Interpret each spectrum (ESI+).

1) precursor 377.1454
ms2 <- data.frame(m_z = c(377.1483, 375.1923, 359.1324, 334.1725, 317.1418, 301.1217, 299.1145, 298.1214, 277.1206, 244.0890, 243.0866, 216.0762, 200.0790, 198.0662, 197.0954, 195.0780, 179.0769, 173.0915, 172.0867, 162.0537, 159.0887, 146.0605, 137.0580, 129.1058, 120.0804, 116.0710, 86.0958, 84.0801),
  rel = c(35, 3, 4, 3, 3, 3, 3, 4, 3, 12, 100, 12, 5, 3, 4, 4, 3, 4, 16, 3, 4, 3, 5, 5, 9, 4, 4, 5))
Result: Likely Riboflavin, Cc1cc2nc3c(=O)[nH]c(=O)nc-3n(CC(O)C(O)C(O)CO)c2cc1C (C17H20N4O6, [M+H]+). Likely class: Pteridines and derivatives. Confidence 0.90. It comes off at 3.9 min.
Fragment ions: 84.0801 C5H10N+; 116.0710 C5H10NO2+; 120.0804 C8H10N+; 172.0867 C10H10N3+; 216.0762 C11H10N3O2+; 359.1324 C17H19N4O5+; 377.1483 C17H21N4O6+ (precursor)
Chance of each structure for C17H20N4O6 [M+H]+: 90% Riboflavin, Cc1cc2nc3c(=O)[nH]c(=O)nc-3n(CC(O)C(O)C(O)CO)c2cc1C; 10% something else

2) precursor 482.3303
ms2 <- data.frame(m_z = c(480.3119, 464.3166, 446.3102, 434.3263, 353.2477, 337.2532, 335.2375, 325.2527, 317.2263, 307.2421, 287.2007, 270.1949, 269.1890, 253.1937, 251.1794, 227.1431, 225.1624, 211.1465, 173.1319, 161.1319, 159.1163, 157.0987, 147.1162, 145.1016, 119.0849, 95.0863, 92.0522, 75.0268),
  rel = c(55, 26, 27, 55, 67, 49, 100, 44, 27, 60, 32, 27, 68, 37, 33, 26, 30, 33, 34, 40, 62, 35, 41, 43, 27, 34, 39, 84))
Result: Ion C27H48NO4S+, likely [M+H]+ of C27H47NO4S; structure open. Confidence 0.74. It comes off at 5.8 min.
Fragment ions: 75.0268 C3H7S+; 92.0522 C3H10NS+; 119.0849 C9H11+; 145.1016 C11H13+; 147.1162 C11H15+; 159.1163 C12H15+; 161.1319 C12H17+; 173.1319 C13H17+; 211.1465 C16H19+; 225.1624 C17H21+; 227.1431 C16H19O+; 251.1794 C19H23+; 253.1937 C19H25+; 287.2007 C19H27O2+; 317.2263 C24H29+; 434.3263 C26H44NO4+; 464.3166 C27H46NO3S+
Chance of each structure for C27H47NO4S [M+H]+: 50% CSCCNC(=O)CCC(C)C1CCC2C3C(O)C(O)C4CC(O)CCC4(C)C3CCC12C; 9% CSCCNC(=O)CCC(C)C1CCC2C3C(O)CC4CC(O)CCC4(C)C3CC(O)C12C; 41% something else

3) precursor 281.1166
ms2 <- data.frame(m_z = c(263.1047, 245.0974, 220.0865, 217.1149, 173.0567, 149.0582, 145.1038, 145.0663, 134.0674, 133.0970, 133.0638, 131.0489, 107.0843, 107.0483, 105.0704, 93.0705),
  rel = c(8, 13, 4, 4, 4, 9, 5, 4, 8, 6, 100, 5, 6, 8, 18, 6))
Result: Composition C18H17O3+; not identified further. Confidence 0.98. It comes off at 5.2 min.
Fragment ions: 105.0704 C8H9+; 107.0483 C7H7O+; 107.0843 C8H11+; 131.0489 C9H7O+; 133.0638 C9H9O+; 149.0582 C9H9O2+; 263.1047 C18H15O2+
Chance of each structure for C18H18O4 [M+H-H2O]+: 30% Enterolactone, O=C1OCC(Cc2cccc(O)c2)C1Cc1cccc(O)c1; 70% something else

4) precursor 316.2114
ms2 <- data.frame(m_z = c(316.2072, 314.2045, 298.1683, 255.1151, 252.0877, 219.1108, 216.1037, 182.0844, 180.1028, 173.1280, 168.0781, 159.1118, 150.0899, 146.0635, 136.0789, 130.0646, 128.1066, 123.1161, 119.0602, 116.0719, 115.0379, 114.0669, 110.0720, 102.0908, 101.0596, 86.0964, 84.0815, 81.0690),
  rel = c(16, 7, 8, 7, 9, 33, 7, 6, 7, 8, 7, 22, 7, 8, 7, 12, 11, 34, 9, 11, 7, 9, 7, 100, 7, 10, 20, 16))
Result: Tentative composition C16H30NO5+. Confidence 0.56. It comes off at 3.8 min.
Fragment ions: 81.0690 C6H9+; 86.0964 C5H12N+; 101.0596 C5H9O2+; 102.0908 C5H12NO+; 115.0379 C5H7O3+; 123.1161 C9H15+; 128.1066 C7H14NO+; 130.0646 C9H8N+; 150.0899 C9H12NO+; 316.2072 C16H30NO5+ (precursor)
Chance of each structure for C16H29NO5 [M+H]+: 40% COC(=O)CCC(=O)OCCN1C(C)(C)CC(O)CC1(C)C; 60% something else

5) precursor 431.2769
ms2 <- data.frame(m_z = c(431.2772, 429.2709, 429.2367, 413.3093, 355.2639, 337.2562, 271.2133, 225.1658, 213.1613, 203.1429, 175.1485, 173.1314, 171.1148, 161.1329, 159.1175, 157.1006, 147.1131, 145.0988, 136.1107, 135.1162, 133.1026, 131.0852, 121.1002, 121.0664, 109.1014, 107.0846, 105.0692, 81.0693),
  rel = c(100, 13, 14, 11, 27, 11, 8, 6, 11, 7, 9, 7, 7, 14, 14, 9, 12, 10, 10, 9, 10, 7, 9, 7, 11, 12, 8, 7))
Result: Tentative composition C24H40NaO5+. It comes off at 5.6 min.

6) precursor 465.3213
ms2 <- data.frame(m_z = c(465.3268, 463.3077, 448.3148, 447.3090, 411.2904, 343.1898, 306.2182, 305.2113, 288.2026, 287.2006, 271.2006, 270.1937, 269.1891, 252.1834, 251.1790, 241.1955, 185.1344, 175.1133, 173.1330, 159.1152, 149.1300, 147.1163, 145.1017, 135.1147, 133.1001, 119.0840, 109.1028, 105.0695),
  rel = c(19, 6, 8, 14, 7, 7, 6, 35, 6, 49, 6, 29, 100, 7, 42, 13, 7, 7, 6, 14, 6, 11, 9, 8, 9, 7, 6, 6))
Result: Losses from the precursor: H2O to 447.3090. Fragments with one fitting formula: 147.1163 C11H15+, 133.1001 C10H13+, 105.0695 C8H9+. It comes off at 5.8 min.

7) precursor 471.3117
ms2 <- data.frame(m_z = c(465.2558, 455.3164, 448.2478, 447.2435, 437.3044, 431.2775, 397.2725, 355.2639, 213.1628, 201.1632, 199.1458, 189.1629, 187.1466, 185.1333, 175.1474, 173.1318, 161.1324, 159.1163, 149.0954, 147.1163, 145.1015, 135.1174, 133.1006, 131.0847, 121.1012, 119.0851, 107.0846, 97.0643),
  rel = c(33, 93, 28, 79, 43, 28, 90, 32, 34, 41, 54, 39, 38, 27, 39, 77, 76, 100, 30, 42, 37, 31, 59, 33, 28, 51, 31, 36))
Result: Tentative composition C29H43O5+. This ion alone may not settle the call. Confidence 0.50. It comes off at 5.7 min.
Fragment ions: 97.0643 C6H9O+; 107.0846 C8H11+; 119.0851 C9H11+; 121.1012 C9H13+; 131.0847 C10H11+; 133.1006 C10H13+; 145.1015 C11H13+; 147.1163 C11H15+; 149.0954 C10H13O+; 159.1163 C12H15+; 161.1324 C12H17+; 173.1318 C13H17+; 175.1474 C13H19+; 187.1466 C14H19+; 189.1629 C14H21+; 201.1632 C15H21+; 213.1628 C16H21+; 355.2639 C24H35O2+; 397.2725 C26H37O3+; 431.2775 C26H39O5+

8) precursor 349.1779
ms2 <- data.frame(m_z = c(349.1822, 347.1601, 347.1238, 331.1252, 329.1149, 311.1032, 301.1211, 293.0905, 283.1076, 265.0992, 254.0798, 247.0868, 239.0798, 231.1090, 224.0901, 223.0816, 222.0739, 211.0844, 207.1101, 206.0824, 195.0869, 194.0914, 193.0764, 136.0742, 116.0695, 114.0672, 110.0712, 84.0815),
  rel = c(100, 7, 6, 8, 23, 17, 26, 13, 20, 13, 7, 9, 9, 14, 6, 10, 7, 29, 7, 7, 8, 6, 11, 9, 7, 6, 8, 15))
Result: Fragments with one fitting formula: 116.0695 C5H10NO2+. It comes off at 3.8 min.

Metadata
Sample origin: Rattus norvegicus
Instrument: impact
Material: cecal content
Method: C18 reversed-phase UHPLC, positive mode, Bruker maXis Impact
